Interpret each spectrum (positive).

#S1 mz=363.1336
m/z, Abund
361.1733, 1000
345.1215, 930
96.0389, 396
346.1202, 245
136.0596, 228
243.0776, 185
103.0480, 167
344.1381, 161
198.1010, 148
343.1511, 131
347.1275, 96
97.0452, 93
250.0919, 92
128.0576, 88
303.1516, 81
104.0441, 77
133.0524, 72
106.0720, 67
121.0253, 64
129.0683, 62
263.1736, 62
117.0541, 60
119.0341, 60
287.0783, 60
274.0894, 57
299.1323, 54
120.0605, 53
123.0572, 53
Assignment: Precursor loses H2O to 345.1215. Small ions: 117.0541 C5H9O3+. No confident formula. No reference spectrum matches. Eluted at 8.5 min.

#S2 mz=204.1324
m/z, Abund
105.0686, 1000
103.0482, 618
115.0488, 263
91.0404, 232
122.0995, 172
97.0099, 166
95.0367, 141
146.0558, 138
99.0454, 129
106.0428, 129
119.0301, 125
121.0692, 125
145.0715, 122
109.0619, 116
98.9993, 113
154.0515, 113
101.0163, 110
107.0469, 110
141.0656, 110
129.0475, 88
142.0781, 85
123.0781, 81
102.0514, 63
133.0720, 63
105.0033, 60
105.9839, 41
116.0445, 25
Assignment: No confident formula. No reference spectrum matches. Eluted at 8.5 min.

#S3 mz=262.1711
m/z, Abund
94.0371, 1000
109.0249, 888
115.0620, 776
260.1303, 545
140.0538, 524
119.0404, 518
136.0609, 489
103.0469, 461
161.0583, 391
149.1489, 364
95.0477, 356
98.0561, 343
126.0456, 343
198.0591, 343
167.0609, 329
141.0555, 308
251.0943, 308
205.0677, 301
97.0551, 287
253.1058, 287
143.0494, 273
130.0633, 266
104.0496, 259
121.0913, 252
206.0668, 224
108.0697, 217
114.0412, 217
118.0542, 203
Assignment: No confident formula. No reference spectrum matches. Eluted at 8.5 min.

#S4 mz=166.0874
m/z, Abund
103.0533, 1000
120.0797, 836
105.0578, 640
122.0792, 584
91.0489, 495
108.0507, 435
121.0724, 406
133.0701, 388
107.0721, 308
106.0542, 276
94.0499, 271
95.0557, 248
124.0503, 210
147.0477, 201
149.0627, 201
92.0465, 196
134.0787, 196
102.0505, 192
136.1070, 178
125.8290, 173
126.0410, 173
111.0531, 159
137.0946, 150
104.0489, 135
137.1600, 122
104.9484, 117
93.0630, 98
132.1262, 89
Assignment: C9H12NO2+; most likely C9H11NO2 as [M+H]+. No structure assigned. Some main peaks are unassigned, so the spectrum may be mixed. Eluted at 8.7 min.

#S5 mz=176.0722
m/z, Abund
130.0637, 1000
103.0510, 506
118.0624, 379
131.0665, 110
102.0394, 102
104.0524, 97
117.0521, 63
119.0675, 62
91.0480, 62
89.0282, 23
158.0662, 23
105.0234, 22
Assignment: Best ion formula, uncertain: C10H10NO2+. A better scan would help confirm this. Some main peaks are unassigned, so the spectrum may be mixed. Eluted at 8.8 min.

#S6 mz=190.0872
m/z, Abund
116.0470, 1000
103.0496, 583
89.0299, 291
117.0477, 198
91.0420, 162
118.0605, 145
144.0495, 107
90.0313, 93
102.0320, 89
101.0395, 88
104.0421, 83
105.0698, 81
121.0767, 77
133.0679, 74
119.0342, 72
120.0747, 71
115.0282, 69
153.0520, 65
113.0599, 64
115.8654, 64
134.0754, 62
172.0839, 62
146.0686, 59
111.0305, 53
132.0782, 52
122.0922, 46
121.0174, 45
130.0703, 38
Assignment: C11H12NO2+; most likely C11H11NO2 as [M+H]+. No structure assigned. Some main peaks are unassigned, so the spectrum may be mixed. Eluted at 8.8 min.

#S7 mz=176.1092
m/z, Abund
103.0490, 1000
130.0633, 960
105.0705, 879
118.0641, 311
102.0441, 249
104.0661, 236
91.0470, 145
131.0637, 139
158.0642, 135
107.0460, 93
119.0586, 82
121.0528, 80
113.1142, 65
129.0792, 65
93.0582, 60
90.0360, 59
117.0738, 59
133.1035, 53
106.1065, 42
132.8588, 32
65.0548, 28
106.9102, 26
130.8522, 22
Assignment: Small ions: 105.0705 C8H9+. No confident formula. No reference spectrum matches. Eluted at 8.8 min.

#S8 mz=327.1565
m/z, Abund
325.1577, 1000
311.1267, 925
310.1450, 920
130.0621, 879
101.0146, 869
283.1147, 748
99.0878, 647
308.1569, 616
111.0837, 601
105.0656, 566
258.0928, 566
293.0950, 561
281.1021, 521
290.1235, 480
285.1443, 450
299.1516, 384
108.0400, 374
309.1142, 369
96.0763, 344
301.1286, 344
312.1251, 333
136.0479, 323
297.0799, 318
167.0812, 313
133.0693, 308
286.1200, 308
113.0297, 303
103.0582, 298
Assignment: Precursor loses C2H2O to 285.1443. Small ions: 105.0656 C3H9N2O2+. No confident formula. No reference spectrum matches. Eluted at 8.9 min.

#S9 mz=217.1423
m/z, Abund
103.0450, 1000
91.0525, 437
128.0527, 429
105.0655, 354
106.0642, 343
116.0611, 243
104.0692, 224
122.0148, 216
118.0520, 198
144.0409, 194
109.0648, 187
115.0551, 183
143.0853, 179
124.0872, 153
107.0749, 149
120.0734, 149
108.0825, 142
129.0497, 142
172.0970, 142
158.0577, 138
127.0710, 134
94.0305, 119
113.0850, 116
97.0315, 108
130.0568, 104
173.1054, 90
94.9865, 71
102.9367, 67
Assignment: No confident formula. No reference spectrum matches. Eluted at 9.0 min.

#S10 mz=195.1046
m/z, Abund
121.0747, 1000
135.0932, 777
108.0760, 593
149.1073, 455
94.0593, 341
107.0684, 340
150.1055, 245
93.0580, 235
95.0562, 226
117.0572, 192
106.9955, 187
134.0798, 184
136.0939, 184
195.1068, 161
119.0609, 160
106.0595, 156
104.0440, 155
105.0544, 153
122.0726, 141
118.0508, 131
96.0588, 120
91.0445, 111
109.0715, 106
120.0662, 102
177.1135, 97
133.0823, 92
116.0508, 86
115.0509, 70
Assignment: Precursor loses C6H6 to 117.0572. Small ions: 116.0508 C8H6N+, 105.0544 C4H9O3+. No confident formula. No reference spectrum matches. Eluted at 9.0 min.

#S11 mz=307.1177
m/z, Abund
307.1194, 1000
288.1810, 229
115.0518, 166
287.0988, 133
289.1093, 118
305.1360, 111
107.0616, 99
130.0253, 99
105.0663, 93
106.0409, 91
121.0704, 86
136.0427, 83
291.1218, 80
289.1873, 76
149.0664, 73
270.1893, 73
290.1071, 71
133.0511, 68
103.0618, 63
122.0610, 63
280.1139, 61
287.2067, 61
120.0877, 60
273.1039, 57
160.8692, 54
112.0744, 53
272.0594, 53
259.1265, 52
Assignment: Best ion formula, uncertain: C16H19O6+. This spectrum alone may not be enough to confirm it. Eluted at 9.1 min.

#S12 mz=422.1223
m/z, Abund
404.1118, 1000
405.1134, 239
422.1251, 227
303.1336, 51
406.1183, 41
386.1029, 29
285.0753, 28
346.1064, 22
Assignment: Precursor loses H2O to 404.1118. Ranked ion formulas (unconfirmed): C15H24N3O9S+ (75% of fragment height). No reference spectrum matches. Eluted at 9.1 min.

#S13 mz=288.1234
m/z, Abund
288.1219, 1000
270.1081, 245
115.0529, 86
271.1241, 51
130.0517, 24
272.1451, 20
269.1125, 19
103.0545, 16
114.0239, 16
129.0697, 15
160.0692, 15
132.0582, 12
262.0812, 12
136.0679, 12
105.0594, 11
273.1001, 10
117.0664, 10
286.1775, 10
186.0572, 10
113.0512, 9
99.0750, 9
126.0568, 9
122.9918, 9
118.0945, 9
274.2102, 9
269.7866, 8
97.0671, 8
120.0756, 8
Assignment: Ion formula C16H18NO4+; adduct and structure open. Eluted at 9.2 min.

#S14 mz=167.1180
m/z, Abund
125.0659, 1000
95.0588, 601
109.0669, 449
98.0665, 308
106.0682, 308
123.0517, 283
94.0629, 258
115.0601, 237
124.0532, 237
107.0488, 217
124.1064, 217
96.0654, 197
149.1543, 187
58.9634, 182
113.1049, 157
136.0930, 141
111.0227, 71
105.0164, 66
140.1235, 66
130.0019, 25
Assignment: C9H15N2O+; most likely C9H14N2O as [M+H]+. No structure assigned. Some main peaks are unassigned, so the spectrum may be mixed. Eluted at 9.2 min.

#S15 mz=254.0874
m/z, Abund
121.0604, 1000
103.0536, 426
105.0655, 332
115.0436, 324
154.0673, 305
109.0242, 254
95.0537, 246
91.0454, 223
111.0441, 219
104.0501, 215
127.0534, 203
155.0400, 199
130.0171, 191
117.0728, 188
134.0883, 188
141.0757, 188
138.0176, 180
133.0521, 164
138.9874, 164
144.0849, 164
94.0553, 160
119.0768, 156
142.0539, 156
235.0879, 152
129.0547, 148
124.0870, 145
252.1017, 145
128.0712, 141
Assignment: Small ions: 105.0655 C3H9N2O2+. No confident formula. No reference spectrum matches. Eluted at 9.3 min.

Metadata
Species: Niallia circulans
Acquired on: micrOTOF-Q II
Preparation in this study: Cultivation in A1 liquid medium, ethyl acetate extraction, LC-MS on micrOTOF-Q II.
Material: culture extract
Medium: A1 liquid medium
Extract: ethyl acetate
Data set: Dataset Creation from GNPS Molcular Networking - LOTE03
